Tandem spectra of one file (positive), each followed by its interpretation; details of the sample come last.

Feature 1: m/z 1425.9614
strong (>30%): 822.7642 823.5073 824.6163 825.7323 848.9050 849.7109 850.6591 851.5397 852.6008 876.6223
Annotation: Tentative composition C77H142NaO17P2+. The selected precursor is its M+2 isotope peak. Eluted at 65.0 min.

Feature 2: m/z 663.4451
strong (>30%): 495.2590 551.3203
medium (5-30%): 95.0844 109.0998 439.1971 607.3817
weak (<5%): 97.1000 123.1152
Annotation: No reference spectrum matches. Tentative formulas, best first: C38H63O9+ (score 0.30, explains 63%). Losses from the precursor: C4H8 to 607.3817. Eluted at 67.9 min.

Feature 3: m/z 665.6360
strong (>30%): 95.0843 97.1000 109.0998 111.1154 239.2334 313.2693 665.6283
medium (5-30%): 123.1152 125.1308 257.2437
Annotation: Reads as inorganic or metal-containing ion. A better scan would help confirm this. Eluted at 68.0 min.

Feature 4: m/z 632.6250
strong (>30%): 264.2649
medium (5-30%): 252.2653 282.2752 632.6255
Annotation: Tentative composition C42H80NO2+. The selected precursor is its M+2 isotope peak. Eluted at 62.5 min.

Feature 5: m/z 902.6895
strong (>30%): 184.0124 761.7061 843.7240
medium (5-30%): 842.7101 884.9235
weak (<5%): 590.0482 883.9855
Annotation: Tentative composition C50H97NO10P+. A better scan would help confirm this. Eluted at 64.1 min.
Annotated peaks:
  761.7061 C49H93O5+ (CH4NO5P lost)

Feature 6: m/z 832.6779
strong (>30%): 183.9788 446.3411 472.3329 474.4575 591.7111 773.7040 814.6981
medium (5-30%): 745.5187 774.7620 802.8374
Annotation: Composition C47H95NO8P+; not identified further. A better scan would help confirm this. Eluted at 62.2 min.

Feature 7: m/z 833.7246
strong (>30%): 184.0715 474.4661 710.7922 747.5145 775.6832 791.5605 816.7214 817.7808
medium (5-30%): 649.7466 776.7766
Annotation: Tentative composition C46H98N4O6P+. Another ion of the same compound would help confirm this. Eluted at 68.7 min.
Annotated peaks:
  184.0715 C7H10N3O3+
  775.6832 C43H92N4O5P+ (C3H6O lost)

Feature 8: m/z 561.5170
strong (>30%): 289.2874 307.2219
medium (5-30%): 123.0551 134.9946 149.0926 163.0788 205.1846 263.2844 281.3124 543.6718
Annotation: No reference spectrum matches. Tentative formulas, best first: C32H69N2O5+ (score 0.11, explains 49%). Eluted at 71.0 min.

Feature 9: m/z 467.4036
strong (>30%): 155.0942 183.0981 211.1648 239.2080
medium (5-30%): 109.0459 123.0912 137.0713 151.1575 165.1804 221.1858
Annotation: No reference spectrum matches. No formula scored well. Low-mass fragments fit 137.0713 C7H9N2O+, 123.0912 C7H11N2+. Eluted at 68.5 min.

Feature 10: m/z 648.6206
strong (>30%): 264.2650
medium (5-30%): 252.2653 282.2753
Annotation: Reads as inorganic or metal-containing ion. A better scan would help confirm this. Eluted at 64.8 min.

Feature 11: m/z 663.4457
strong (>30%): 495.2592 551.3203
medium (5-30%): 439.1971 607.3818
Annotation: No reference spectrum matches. Tentative formulas, best first: C38H63O9+ (score 0.55, explains 96%). Top candidate: [M+H]+ of C38H62O9. If C38H63O9+: assigned ions: 607.3818 C34H55O9+, 551.3203 C30H47O9+, 495.2592 C26H39O9+, 439.1971 C22H31O9+. Losses from the precursor: C4H8 to 607.3818. Eluted at 69.0 min.

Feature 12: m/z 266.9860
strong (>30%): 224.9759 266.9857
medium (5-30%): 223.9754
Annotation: Reads as inorganic or metal-containing ion. Eluted at 66.5 min.

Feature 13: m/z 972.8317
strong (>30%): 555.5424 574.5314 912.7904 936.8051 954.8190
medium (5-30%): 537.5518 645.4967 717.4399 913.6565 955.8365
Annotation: Tentative composition C57H115NO8P+. A better scan would help confirm this. Eluted at 68.8 min.

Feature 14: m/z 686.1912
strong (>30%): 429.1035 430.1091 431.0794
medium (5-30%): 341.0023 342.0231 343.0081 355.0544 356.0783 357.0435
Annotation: Tentative composition C29H36NO18+. A better scan would help confirm this. Eluted at 61.4 min.
Annotated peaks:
  341.0023 C12H7NO11+•
  356.0783 C18H14NO7+
  357.0435 C14H13O11+
  429.1035 C18H21O12+
  430.1091 C18H22O12+•

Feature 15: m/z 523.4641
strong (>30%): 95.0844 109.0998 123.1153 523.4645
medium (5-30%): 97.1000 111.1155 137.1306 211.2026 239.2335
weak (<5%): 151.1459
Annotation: Tentative composition C33H61O4+. The selected precursor is its M+2 isotope peak. Eluted at 70.5 min.

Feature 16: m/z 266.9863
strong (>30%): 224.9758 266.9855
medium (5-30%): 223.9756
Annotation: Reads as inorganic or metal-containing ion. Eluted at 68.4 min.

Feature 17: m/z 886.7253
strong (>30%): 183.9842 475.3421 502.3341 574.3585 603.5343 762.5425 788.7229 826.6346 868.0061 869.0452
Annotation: Tentative composition C51H101NO8P+. Eluted at 66.7 min.

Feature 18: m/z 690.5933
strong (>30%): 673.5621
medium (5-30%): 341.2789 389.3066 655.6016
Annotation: Reads as inorganic or metal-containing ion. A better scan would help confirm this. Eluted at 63.4 min.

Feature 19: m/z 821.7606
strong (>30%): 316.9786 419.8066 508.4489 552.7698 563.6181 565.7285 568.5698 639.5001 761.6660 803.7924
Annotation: Tentative composition C52H101O6+. A better scan would help confirm this. Eluted at 70.9 min.

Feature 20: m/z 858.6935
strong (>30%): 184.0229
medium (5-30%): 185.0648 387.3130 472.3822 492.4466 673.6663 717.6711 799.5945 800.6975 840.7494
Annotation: Tentative composition C49H97NO8P+. Eluted at 62.0 min.

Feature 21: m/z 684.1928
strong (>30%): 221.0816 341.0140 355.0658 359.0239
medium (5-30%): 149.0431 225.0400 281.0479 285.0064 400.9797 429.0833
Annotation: Reads as siloxane background ion. Eluted at 61.3 min.

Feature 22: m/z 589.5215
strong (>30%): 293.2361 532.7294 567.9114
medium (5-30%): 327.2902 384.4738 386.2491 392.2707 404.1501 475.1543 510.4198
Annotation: Tentative composition C38H69O4+. A better scan would help confirm this. Eluted at 62.3 min.

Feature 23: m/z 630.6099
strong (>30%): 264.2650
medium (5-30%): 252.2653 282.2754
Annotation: Reads as inorganic or metal-containing ion. A better scan would help confirm this. Eluted at 63.8 min.

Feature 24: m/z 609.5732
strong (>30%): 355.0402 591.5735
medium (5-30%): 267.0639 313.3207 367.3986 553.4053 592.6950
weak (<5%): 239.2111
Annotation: Tentative composition C39H75O4+. The selected precursor is its M+2 isotope peak. Eluted at 65.3 min.

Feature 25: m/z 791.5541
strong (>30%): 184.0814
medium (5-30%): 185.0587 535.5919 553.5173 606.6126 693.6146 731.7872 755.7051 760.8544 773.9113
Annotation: A weak lead: PS 35:2, C41H76NO10P, [M+NH4]+. A better scan would help confirm this. Eluted at 62.5 min.
Annotated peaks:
  184.0814 C5H14NO6+
  185.0587 C12H9O2+
  535.5919 C36H75N2+
  553.5173 C35H69O4+

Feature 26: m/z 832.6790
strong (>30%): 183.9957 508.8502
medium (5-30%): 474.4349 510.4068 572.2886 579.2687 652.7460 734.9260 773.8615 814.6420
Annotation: Tentative composition C47H95NO8P+. Eluted at 63.2 min.

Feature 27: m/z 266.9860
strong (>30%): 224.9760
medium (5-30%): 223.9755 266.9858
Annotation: Reads as inorganic or metal-containing ion. Eluted at 64.9 min.

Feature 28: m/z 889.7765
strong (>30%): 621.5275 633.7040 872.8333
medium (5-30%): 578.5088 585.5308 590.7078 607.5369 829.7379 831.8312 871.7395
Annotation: Tentative composition C51H106N2O7P+. A better scan would help confirm this. Eluted at 69.8 min.

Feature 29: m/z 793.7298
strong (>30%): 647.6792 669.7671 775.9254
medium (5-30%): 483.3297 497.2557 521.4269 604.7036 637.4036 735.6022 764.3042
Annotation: Tentative composition C50H97O6+. A better scan would help confirm this. Eluted at 70.1 min.

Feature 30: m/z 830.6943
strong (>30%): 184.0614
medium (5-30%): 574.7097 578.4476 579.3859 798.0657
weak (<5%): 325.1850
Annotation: Tentative composition C48H97NO7P+. A better scan would help confirm this. Eluted at 70.8 min.
Annotated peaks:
  184.0614 C8H10NO4+

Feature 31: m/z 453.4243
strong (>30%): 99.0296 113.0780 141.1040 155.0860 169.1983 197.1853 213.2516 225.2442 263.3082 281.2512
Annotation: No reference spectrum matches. No formula scored well. Low-mass fragments fit 155.0860 C12H11+. Eluted at 70.1 min.

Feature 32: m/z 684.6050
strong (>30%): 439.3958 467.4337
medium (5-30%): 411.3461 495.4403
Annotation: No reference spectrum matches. Tentative formulas, best first: C41H83NO4P+ (score 0.19, explains 90%). Eluted at 66.0 min.

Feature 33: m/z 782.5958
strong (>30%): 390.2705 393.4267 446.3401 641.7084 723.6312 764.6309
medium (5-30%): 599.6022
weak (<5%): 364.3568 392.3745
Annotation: Tentative composition C45H83NO7P+. The selected precursor is its M+2 isotope peak. Eluted at 61.8 min.

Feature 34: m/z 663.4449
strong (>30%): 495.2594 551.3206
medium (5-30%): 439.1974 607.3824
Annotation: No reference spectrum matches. Tentative formulas, best first: C38H63O9+ (score 0.31, explains 96%). Losses from the precursor: C4H8 to 607.3824. Eluted at 70.8 min.

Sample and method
Organism or sample type: Homo sapiens
Mass spectrometer: LTQ Orbitrap Velos
Time: 24 h
Material: cultured lung cells, lipid extract
Extract: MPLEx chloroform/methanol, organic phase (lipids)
Strain: Calu-3
Method: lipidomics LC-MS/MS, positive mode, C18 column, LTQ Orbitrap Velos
Treatment: mock infection
Dataset: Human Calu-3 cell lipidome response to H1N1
Keywords: omics, lipidomics, H7N9
